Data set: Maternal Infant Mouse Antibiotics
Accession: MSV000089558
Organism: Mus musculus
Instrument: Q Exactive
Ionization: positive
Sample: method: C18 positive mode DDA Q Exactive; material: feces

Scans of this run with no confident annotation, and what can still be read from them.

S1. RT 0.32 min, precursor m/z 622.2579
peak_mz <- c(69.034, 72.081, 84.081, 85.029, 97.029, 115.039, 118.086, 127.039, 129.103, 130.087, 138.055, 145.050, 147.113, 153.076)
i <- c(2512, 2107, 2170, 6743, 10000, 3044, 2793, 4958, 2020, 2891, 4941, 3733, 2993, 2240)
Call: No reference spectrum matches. Candidate ion formulas, none certain: C24H40N5O14+ (score 0.25, explains 100%). By mass alone: 145.050 C6H9O4+, 138.055 C7H8NO2+, 127.039 C6H7O3+, 97.029 C5H5O2+, 85.029 C4H5O2+.

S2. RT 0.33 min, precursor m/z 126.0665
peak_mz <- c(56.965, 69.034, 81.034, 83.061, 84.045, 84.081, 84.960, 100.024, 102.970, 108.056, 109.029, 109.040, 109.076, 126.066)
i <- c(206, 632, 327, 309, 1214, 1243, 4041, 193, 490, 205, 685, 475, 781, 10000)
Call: Peaks explained: 84.045 C4H6NO+, 69.034 C4H5O+. Likely formula C5H7N3O ([M+H]+, ion C5H8N3O+).

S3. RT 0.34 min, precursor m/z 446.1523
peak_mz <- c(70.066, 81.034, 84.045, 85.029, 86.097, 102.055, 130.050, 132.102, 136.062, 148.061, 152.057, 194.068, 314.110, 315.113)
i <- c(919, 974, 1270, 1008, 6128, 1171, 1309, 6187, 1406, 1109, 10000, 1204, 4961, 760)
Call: Tentative composition C16H24N5O10+. Estimated probability 0.55.
